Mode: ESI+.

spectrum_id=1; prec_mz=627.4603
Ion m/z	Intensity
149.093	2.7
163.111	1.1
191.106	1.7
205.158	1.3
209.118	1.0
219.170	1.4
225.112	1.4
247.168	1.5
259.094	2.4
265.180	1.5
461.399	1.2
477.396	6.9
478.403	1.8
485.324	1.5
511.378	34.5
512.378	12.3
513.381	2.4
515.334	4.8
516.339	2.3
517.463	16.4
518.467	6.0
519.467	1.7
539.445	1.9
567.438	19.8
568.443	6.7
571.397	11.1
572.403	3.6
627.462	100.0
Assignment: Precursor loses C4H8 to 571.397, C2H4O2 to 567.438. Retention 7.1 min.

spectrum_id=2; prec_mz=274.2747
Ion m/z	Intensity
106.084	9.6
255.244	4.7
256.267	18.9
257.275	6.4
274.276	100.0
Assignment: Best ion formula, uncertain: C16H36NO2+. Retention 8.4 min.

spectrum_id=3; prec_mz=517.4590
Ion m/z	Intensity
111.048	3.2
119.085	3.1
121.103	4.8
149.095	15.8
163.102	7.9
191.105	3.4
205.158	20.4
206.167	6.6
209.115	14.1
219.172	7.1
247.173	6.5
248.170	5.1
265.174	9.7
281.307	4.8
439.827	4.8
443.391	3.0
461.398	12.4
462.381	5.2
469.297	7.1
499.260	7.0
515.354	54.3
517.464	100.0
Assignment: Precursor loses C4H8 to 461.398. Small ions: 121.103 C9H13+. Retention 7.0 min.

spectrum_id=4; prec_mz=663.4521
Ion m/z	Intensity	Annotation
93.065	5.0
119.082	7.3
147.115	4.5	C11H15+
327.077	15.4
328.073	4.0
363.165	3.3
383.141	10.0	C22H24O4P+
384.132	3.3
423.207	5.5	C26H32O3P+
439.202	25.5	C26H32O4P+
440.200	22.5
488.804	6.0
495.266	100.0	C30H40O4P+
496.260	31.8
497.267	6.2
517.455	10.7
534.375	4.9
551.331	51.2	C34H48O4P+
552.327	19.2
553.340	3.9
607.385	21.8	C38H56O4P+ (C4H8 lost)
608.386	6.7
661.349	6.2
661.525	4.6
Assignment: Likely Tris(2,4-di-tert-butylphenyl)phosphate, CC(C)(C)c1ccc(OP(=O)(Oc2ccc(C(C)(C)C)cc2C(C)(C)C)Oc2ccc(C(C)(C)C)cc2C(C)(C)C)c(C(C)(C)C)c1 (C42H63O4P, [M+H]+). Likely class: Organic phosphoric acids and derivatives. Estimated probability 0.82. Retention 7.2 min.
Chance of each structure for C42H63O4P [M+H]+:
- Tris(2,4-di-tert-butylphenyl)phosphate, CC(C)(C)c1ccc(OP(=O)(Oc2ccc(C(C)(C)C)cc2C(C)(C)C)Oc2ccc(C(C)(C)C)cc2C(C)(C)C)c(C(C)(C)C)c1 (82%)
- none of these (18%)

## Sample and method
Species: Streptomyces sp. QL37
Acquired on: microTOF LC
Preparation in this study: Culture extracts diluted 1:10 and analysed by microTOF LC-MS; media controls diluted 1:10 or 1:100.
Sample: medium: minimal medium (MM); genotype: empty vector pSET152
Data set: Streptomyces species QL37 standards
Repository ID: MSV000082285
